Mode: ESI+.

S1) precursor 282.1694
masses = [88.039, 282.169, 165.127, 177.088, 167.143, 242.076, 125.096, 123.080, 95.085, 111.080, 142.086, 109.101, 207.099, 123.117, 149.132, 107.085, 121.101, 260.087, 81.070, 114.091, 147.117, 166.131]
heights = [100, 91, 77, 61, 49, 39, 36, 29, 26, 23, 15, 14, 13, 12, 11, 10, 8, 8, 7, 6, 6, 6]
label = ["C3H6NO2+", "C15H24NO4+ (precursor)", "C11H17O+", "", "C11H19O+", "", "C8H13O+", "C8H11O+", "C7H11+", "C7H11O+", "C7H12NO2+", "C8H13+", "", "C9H15+", "C11H17+", "C8H11+", "", "", "C6H9+", "C6H12NO+", "C11H15+", ""]
Identity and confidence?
Ion formula probably C15H24NO4+. RT 3.9 min.

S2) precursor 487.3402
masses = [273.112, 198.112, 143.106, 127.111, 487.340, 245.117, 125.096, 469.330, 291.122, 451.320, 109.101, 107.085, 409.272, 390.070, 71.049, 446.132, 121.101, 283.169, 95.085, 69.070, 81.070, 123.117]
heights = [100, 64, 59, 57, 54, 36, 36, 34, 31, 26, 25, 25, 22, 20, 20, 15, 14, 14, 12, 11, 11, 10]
label = ["C16H17O4+", "", "C8H15O2+", "C8H15O+", "C30H47O5+ (precursor)", "C15H17O3+", "C8H13O+", "C30H45O4+ (H2O lost)", "C16H19O5+", "C30H43O3+ (2 H2O lost)", "C8H13+", "C8H11+", "C27H37O3+ (C3H10O2 lost)", "", "C4H7O+", "", "", "C19H23O2+", "C7H11+", "C5H9+", "C6H9+", "C9H15+"]
Which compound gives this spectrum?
Ion C30H47O5+, likely [M+H]+ of C30H46O5; structure open. RT 4.1 min.

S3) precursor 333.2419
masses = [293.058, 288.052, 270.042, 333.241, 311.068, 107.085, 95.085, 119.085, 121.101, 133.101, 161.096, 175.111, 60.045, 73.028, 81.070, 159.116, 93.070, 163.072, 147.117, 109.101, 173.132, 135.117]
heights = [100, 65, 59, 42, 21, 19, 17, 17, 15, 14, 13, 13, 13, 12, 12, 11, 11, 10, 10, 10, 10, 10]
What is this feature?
Composition C21H33O3+; not identified further. Some main peaks are unassigned, so the spectrum may be mixed. RT 4.3 min.

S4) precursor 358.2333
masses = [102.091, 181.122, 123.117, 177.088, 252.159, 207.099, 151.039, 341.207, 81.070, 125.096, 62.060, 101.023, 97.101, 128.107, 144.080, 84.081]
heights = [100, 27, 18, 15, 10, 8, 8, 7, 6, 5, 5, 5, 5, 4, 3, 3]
label = ["C5H12NO+", "C11H17O2+", "C9H15+", "", "C14H22NO3+", "", "C8H7O3+", "C17H29N2O5+ (NH3 lost)", "C6H9+", "C8H13O+", "C2H8NO+", "C4H5O3+", "C7H13+", "C7H14NO+", "", ""]
Annotation?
Ion C17H32N3O5+, likely [M+NH4]+ of C17H28N2O5; structure open. RT 3.9 min.

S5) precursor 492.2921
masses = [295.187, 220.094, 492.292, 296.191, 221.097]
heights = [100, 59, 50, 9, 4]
label = ["C15H28NaO4+", "C10H15NNaO3+", "C25H43NNaO7+ (precursor)", "", ""]
What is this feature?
Ion formula probably C25H43NNaO7+. RT 3.9 min.

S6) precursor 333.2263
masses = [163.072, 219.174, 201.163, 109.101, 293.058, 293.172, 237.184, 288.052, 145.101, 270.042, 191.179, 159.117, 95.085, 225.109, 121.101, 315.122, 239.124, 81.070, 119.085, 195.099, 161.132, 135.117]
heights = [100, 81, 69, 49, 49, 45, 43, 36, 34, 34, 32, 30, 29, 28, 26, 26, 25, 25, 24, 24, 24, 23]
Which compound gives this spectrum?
Fragments with one fitting formula: 161.132 C12H17+, 159.117 C12H15+, 145.101 C11H13+, 135.117 C10H15+, 119.085 C9H11+, 109.101 C8H13+, 95.085 C7H11+, 81.070 C6H9+. Formula: undetermined. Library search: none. RT 3.9 min.

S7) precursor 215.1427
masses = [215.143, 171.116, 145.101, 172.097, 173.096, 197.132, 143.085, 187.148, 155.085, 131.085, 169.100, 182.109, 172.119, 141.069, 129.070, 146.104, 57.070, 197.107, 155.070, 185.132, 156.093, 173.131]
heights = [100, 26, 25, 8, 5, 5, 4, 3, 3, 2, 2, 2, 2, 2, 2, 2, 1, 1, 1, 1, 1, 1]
label = ["C15H19O+ (precursor)", "C13H15+ (C2H4O lost)", "C11H13+ (C4H6O lost)", "", "C12H13O+ (C3H6 lost)", "C15H17+ (H2O lost)", "C11H11+ (C4H8O lost)", "C14H19+ (CO lost)", "C12H11+ (C3H8O lost)", "C10H11+ (C5H8O lost)", "C13H13+ (C2H6O lost)", "", "", "C11H9+ (C4H10O lost)", "C10H9+ (C5H10O lost)", "", "C4H9+", "", "", "", "", ""]
Best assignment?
[M+H-H2O]+ of C15H20O2; best candidate, uncertain: C=C1C(=O)OC2CC3(C)CCCC(=C)C3CC12. RT 3.9 min.
Candidates for C15H20O2 [M+H-H2O]+, with the chance of each: C=C1C(=O)OC2CC3(C)CCCC(=C)C3CC12: 51%; none of these: 49%

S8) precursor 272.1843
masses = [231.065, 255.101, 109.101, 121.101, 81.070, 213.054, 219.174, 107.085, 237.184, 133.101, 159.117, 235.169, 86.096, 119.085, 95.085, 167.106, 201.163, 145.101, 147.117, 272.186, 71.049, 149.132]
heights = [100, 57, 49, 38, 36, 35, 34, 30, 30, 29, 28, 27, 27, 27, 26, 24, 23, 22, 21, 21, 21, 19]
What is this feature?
Fragments with one fitting formula: 149.132 C11H17+, 109.101 C8H13+, 107.085 C8H11+, 95.085 C7H11+, 86.096 C5H12N+, 81.070 C6H9+, 71.049 C4H7O+. Formula: undetermined. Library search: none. RT 4.0 min.

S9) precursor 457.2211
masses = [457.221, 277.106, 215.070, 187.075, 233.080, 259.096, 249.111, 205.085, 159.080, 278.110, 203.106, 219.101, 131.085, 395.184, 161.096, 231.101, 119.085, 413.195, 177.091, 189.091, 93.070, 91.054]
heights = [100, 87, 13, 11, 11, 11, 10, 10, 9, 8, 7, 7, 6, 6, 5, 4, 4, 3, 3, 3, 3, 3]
label = ["C26H33O7+ (precursor)", "C15H17O5+", "C13H11O3+", "C12H11O2+", "C13H13O4+", "C15H15O4+", "C14H17O4+", "C12H13O3+", "C11H11O+", "", "C13H15O2+", "C13H15O3+", "C10H11+", "C24H27O5+ (C2H6O2 lost)", "C11H13O+", "C14H15O3+", "C9H11+", "", "", "", "", ""]
What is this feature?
Composition C26H33O7+; not identified further. This scan alone may not settle the call. RT 4.2 min.

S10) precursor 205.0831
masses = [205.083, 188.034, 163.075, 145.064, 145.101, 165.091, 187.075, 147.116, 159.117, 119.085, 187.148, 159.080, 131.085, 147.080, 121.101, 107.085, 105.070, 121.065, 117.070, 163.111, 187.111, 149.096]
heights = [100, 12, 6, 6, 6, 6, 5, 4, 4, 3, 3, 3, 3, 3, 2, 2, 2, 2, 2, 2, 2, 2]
label = ["C10H14NaO3+ (precursor)", "", "C10H11O2+ (H3NaO lost)", "C10H9O+ (H5NaO2 lost)", "", "C10H13O2+ (HNaO lost)", "", "", "", "C9H11+ (CH3NaO3 lost)", "", "", "C10H11+ (H3NaO3 lost)", "C10H11O+ (H3NaO2 lost)", "", "C8H11+ (C2H3NaO3 lost)", "C8H9+", "C8H9O+ (C2H5NaO2 lost)", "C9H9+ (CH5NaO3 lost)", "", "", ""]
Annotation?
Ion C10H14NaO3+, likely [M+Na]+ of C10H14O3; structure open. This ion alone may not settle the call. RT 4.3 min.

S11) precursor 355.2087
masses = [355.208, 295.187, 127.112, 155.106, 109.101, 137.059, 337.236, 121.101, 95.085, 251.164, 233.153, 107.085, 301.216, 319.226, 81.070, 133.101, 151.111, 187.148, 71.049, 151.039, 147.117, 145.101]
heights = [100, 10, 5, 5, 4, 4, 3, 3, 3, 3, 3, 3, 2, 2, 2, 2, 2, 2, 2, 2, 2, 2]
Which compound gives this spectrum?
Losses from the precursor: C2H4O2 to 295.187. Fragments with one fitting formula: 155.106 C9H15O2+, 151.111 C10H15O+, 147.117 C11H15+, 145.101 C11H13+, 137.059 C8H9O2+, 133.101 C10H13+, 127.112 C8H15O+, 109.101 C8H13+, 107.085 C8H11+, 95.085 C7H11+, 81.070 C6H9+, 71.049 C4H7O+. Formula: undetermined. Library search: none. RT 3.9 min.

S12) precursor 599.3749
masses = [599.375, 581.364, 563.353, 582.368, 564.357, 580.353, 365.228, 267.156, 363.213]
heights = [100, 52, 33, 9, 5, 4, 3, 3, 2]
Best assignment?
Losses from the precursor: H2O to 581.364, 2 H2O to 563.353. Formula: undetermined. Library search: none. RT 4.1 min.

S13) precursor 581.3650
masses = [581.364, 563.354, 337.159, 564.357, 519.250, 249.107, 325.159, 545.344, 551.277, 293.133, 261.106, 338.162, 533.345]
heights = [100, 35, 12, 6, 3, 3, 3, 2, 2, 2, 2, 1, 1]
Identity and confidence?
Losses from the precursor: H2O to 563.354. Formula: undetermined. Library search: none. RT 4.1 min.

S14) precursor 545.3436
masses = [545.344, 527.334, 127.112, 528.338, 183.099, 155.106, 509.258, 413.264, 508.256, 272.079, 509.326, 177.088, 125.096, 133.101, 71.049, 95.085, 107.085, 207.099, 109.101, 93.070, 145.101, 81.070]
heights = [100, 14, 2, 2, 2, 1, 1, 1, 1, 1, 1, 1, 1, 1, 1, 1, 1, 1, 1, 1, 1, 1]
label = ["C30H50NaO7+ (precursor)", "C30H48NaO6+ (H2O lost)", "C8H15O+", "", "C8H16NaO3+", "C9H15O2+", "", "C24H38NaO4+", "", "", "", "C9H14NaO2+", "C8H13O+", "C10H13+", "C4H7O+", "C7H11+", "C8H11+", "C10H16NaO3+", "C8H13+", "", "", ""]
What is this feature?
Ion formula probably C30H50NaO7+. RT 4.2 min.

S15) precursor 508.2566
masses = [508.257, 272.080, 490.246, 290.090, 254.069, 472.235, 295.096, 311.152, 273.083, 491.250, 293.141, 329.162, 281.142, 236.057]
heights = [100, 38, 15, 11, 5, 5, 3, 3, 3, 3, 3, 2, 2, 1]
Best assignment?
Losses from the precursor: H2O to 490.246, 2 H2O to 472.235. Formula: undetermined. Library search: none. RT 4.0 min.

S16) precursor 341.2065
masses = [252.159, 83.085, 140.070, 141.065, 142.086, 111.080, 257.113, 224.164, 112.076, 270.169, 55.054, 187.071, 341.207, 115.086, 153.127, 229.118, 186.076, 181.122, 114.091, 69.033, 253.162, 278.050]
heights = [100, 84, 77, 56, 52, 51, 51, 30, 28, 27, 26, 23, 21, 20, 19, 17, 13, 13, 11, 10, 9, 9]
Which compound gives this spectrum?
Ion formula probably C20H30NaO3+. Possibly formed in the source. Some main peaks are unassigned, so the spectrum may be mixed. RT 4.3 min.

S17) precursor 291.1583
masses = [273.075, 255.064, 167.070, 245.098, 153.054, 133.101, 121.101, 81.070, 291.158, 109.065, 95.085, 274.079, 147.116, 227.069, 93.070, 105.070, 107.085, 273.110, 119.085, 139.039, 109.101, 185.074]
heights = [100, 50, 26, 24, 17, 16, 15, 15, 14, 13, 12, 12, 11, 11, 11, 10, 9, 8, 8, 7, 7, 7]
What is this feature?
Ion formula probably C17H23O4+. Some main peaks are unassigned, so the spectrum may be mixed. RT 4.2 min.

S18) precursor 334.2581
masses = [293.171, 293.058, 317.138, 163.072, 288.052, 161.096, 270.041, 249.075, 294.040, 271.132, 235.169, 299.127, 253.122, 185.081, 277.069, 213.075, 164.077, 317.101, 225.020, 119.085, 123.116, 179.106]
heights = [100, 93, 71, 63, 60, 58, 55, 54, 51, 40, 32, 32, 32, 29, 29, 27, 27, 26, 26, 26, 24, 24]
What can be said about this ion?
Fragments with one fitting formula: 123.116 C9H15+, 119.085 C9H11+. Formula: undetermined. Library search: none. RT 3.8 min.

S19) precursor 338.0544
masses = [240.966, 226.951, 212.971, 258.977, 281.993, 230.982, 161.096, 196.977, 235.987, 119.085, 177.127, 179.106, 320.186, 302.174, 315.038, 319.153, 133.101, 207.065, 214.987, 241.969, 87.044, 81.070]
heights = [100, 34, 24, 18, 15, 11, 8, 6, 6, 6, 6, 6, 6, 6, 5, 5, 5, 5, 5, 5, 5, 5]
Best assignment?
Likely inorganic or metal-containing ion. This scan alone may not settle the call. RT 4.4 min.

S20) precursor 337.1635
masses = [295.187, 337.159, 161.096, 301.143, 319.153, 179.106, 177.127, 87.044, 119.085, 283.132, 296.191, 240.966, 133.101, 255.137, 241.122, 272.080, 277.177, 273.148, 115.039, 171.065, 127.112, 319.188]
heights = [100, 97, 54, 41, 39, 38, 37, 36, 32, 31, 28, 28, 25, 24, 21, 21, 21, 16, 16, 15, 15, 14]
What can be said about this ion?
Losses from the precursor: H2O to 319.153, 2 H2O to 301.143, 3 H2O to 283.132, CH2O2 + H2O to 273.148. Fragments with one fitting formula: 171.065 C8H11O4+, 133.101 C10H13+, 127.112 C8H15O+, 119.085 C9H11+, 115.039 C5H7O3+, 87.044 C4H7O2+. Formula: undetermined. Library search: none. RT 4.0 min.

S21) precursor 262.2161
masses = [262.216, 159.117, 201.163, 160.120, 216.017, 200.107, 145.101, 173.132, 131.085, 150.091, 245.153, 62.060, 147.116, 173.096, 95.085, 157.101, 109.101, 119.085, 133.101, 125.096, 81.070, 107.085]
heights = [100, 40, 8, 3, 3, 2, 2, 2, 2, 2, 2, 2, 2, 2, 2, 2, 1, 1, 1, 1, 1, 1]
label = ["C17H28NO+ (precursor)", "C12H15+", "C15H21+ (C2H7NO lost)", "", "", "", "C11H13+", "C13H17+ (C4H11NO lost)", "C10H11+", "C9H12NO+", "", "C2H8NO+", "C11H15+", "", "C7H11+", "", "", "", "", "", "", ""]
What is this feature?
Ion formula probably C17H28NO+. RT 4.4 min.

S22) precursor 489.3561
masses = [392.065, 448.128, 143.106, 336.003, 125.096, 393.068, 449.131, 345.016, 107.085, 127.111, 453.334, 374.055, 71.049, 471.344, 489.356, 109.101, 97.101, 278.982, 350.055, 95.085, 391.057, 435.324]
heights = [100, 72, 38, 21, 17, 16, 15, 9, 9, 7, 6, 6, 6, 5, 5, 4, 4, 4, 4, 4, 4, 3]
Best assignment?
Fragments with one fitting formula: 143.106 C8H15O2+, 127.111 C8H15O+, 125.096 C8H13O+, 107.085 C8H11+, 71.049 C4H7O+. Formula: undetermined. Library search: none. RT 4.2 min.

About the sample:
Organism: Alternaria
Acquired on: Q Exactive
Run details: time: 3 weeks; material: fungal culture extract; extract: ethyl acetate; method: C18 reverse phase, positive ESI, Q Exactive
Title: Chemical and Genetic Fungal Diversity
